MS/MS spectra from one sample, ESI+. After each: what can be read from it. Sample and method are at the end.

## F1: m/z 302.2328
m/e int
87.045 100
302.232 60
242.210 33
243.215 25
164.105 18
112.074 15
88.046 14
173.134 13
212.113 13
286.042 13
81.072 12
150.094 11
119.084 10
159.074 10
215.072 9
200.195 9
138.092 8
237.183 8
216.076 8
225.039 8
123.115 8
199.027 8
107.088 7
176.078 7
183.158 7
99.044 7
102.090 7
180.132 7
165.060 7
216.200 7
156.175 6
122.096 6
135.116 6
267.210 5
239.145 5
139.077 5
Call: Ion formula C16H32NO4+; adduct and structure open. Observed at 194 s.

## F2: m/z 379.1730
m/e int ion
379.173 100 C18H28NaO7+ (precursor)
319.151 39 C16H24NaO5+ loss of C2H4O2
321.167 14 C16H26NaO5+ loss of C2H2O2
93.069 9 C7H9+
159.119 8
119.086 7 C9H11+
109.066 6 C7H9O+
144.099 6
237.042 6
257.175 5 C14H25O4+
171.010 5
94.076 5
241.179 5 C14H25O3+
180.146 5
260.134 4
259.130 4 C14H20NaO3+
199.108 4
320.146 4
216.115 4
237.149 4 C14H21O3+
169.065 3 C12H9O+
332.069 3
170.120 3
133.103 3
261.144 3
291.148 3
163.144 3
192.139 3
141.068 3
233.152 3 C13H22NaO2+
185.030 3
242.100 3
303.149 3
100.086 3
213.058 3
309.153 3
Call: Ion formula probably C18H28NaO7+. Confidence 0.82. Observed at 199 s.

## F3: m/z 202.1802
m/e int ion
202.180 100 C11H24NO2+ (precursor)
174.186 26 C10H24NO+ loss of CO
184.168 14
156.173 3
175.186 3
135.115 2
109.102 2 C8H13+ loss of C3H11NO2
185.169 1
90.060 1
81.068 1
175.990 1
Call: Ion C11H24NO2+, likely [M+H]+ of C11H23NO2; structure open. This scan alone may not settle the call. Confidence 0.82. Observed at 195 s.

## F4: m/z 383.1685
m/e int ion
383.168 100 C17H28NaO8+ (precursor)
381.189 38
323.147 24 C15H24NaO6+ loss of C2H4O2
121.102 21 C9H13+
321.166 14 C16H26NaO5+ loss of CH2O3
93.070 9 C7H9+
79.055 7 C6H7+
324.150 4
122.105 4
261.143 4
105.071 3
109.063 3 C5H10NaO+
161.132 3 C12H17+
181.122 2 C11H17O2+
139.112 2 C9H15O+
178.131 2
123.044 2 C7H7O2+
263.126 2 C13H20NaO4+
241.142 2 C11H22NaO4+
242.196 2
97.066 2 C6H9O+
159.125 2
Call: Ion C17H28NaO8+, likely [M+Na]+ of C17H28O8; structure open. Class: Carboxylic acids and derivatives. Confidence 0.95. Observed at 201 s.
Candidates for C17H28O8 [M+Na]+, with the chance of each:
  4,6,8-triacetyloxynonan-2-yl acetate, CC(=O)OC(C)CC(CC(CC(C)OC(C)=O)OC(C)=O)OC(C)=O 0.25
  [5-acetyloxy-3,3-bis(2-acetyloxyethyl)pentyl] acetate, CC(=O)OCCC(CCOC(C)=O)(CCOC(C)=O)CCOC(C)=O 0.23
  [(2R,3R,4R,5S)-3,4,5-triacetyloxynonan-2-yl] acetate, CCCCC(OC(C)=O)C(OC(C)=O)C(OC(C)=O)C(C)OC(C)=O 0.08
  something else 0.44

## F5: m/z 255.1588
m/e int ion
195.138 100 C12H19O2+ loss of C2H4O2
255.159 27 C14H23O4+ (precursor)
149.134 13
196.138 13
193.157 11
151.149 9
137.098 7
109.103 7
153.089 7
237.144 6
135.115 6
195.112 5
239.148 4
Call: Ion formula probably C14H23O4+. This scan alone may not settle the call. Confidence 0.87. Observed at 200 s.

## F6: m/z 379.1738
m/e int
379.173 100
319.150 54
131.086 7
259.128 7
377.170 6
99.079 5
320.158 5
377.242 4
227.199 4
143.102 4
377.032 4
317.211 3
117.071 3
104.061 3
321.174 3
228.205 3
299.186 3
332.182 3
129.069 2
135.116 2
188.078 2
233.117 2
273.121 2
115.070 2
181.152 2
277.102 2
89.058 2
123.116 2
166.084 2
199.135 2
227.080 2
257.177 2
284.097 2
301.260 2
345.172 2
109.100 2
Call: Ion formula probably C18H28NaO7+. This scan alone may not settle the call. Observed at 197 s.

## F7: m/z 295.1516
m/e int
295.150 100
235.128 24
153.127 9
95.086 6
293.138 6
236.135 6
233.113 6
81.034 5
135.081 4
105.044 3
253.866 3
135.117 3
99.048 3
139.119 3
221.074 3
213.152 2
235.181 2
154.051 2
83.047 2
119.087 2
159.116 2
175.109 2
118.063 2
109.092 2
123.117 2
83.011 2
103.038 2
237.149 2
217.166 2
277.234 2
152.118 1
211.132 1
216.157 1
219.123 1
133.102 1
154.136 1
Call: Ion formula probably C14H24NaO5+. This scan alone may not settle the call. Observed at 193 s.

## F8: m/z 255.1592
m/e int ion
195.138 100 C12H19O2+ loss of C2H4O2
196.142 11
139.076 11 C8H11O2+
119.087 9
149.130 8
255.162 7 C14H23O4+ (precursor)
111.082 7
137.100 7
151.147 7
109.103 6
153.090 6 C9H13O2+
158.105 5
191.142 4 C13H19O+ loss of CH2O2 + H2O
245.986 4
Call: Ion C14H23O4+, likely [M+H]+ of C14H22O4; structure open. This scan alone may not settle the call. Confidence 0.85. Observed at 198 s.

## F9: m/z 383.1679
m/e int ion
383.168 100 C17H28NaO8+ (precursor)
381.189 47
323.148 39 C15H24NaO6+ loss of C2H4O2
121.101 22 C9H13+
321.168 17 C16H26NaO5+ loss of CH2O3
93.071 13 C7H9+
79.054 9 C6H7+
324.146 6
95.084 3
322.171 3
301.169 3
261.144 2
91.053 2
122.106 2
125.096 2 C8H13O+
161.135 2
143.106 2 C8H15O2+
105.041 2
Call: Ion C17H28NaO8+, likely [M+Na]+ of C17H28O8; structure open. Confidence 0.96. Observed at 201 s.
Candidates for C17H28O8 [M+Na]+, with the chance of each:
  4,6,8-triacetyloxynonan-2-yl acetate, CC(=O)OC(C)CC(CC(CC(C)OC(C)=O)OC(C)=O)OC(C)=O 0.25
  [5-acetyloxy-3,3-bis(2-acetyloxyethyl)pentyl] acetate, CC(=O)OCCC(CCOC(C)=O)(CCOC(C)=O)CCOC(C)=O 0.23
  [(2R,3R,4R,5S)-3,4,5-triacetyloxynonan-2-yl] acetate, CCCCC(OC(C)=O)C(OC(C)=O)C(OC(C)=O)C(C)OC(C)=O 0.08
  something else 0.44

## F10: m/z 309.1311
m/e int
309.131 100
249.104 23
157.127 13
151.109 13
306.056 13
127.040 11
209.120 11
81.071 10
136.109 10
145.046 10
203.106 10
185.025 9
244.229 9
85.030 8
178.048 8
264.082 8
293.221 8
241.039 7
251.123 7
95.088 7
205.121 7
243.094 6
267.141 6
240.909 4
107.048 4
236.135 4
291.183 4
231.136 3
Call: Ion formula probably C14H22NaO6+. This scan alone may not settle the call. Observed at 197 s.

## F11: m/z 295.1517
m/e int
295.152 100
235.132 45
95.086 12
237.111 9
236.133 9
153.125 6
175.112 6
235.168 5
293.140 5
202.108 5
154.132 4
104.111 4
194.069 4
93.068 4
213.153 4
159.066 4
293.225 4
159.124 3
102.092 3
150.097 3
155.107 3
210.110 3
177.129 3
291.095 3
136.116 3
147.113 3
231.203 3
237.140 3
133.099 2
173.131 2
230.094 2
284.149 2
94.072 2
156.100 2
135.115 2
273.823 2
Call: Ion formula probably C14H24NaO5+. Observed at 194 s.

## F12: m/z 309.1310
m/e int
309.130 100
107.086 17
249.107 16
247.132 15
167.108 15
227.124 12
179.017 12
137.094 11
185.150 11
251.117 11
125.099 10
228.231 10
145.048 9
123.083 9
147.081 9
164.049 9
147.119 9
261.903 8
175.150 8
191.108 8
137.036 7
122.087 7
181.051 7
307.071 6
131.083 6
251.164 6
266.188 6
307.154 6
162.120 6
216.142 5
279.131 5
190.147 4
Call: Ion formula probably C14H22NaO6+. Observed at 200 s.

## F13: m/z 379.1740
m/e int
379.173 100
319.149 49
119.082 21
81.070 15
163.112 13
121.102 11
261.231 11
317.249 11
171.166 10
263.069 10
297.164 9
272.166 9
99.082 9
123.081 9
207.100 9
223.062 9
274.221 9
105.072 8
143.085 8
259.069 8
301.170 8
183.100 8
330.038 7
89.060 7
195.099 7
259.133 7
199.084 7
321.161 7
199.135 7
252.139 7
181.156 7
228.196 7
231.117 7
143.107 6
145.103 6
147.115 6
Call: Ion formula probably C18H28NaO7+. This scan alone may not settle the call. Observed at 196 s.

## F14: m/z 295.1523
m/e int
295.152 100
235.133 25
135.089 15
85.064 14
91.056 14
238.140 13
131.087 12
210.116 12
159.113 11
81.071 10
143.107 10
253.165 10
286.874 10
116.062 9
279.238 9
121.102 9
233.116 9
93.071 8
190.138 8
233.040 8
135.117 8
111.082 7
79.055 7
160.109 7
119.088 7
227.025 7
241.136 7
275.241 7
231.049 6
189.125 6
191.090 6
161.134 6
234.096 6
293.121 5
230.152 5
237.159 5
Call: Ion formula probably C14H24NaO5+. This scan alone may not settle the call. Observed at 198 s.

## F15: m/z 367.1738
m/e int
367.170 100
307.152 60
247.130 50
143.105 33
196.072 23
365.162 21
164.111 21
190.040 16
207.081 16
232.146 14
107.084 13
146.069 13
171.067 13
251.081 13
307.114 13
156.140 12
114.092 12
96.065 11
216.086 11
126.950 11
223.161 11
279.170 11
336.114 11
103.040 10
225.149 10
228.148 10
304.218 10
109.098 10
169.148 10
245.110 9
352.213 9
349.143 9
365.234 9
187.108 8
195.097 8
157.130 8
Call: Neutral losses: C2H4O2 to 307.152. Small ions: 114.092 C6H12NO+. No formula scored well. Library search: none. Observed at 196 s.

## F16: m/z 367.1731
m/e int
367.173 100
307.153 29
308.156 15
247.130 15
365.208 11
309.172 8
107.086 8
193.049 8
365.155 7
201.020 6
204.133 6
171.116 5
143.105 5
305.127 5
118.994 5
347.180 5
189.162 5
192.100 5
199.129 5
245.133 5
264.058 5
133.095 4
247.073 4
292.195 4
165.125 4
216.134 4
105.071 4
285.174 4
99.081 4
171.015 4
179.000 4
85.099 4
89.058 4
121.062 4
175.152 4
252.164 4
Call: Ion formula probably C17H28NaO7+. Observed at 195 s.

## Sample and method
Sample origin: Homo sapiens
Instrument: maXis
Method: maXis QTOF LC-MS
Data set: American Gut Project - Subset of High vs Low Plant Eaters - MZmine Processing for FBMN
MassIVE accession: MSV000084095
